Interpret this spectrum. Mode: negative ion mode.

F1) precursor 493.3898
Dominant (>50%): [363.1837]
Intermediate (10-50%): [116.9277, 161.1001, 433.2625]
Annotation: Tentative composition C30H53O5-. Another ion of the same compound would help confirm this. Much of the strong signal is not assigned to this ion. It comes off at 11.0 min.

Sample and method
Organism: Asparagopsis taxiformis
Mass spectrometer: Bruker timsTOF
Preparation in this study: Freeze-dried biomass extracted with DCM:MeOH 2:1, fractionated by VLC (B', D', F', H', I'); Kinetex C18 reversed phase, water/acetonitrile with formic acid gradient, timsTOF Pro 2, negative ESI, DDA.
Material: gametophyte thalli
Time: Winter
Sampling year: 2022
Sample: sample source: sample; temp: 21
Title: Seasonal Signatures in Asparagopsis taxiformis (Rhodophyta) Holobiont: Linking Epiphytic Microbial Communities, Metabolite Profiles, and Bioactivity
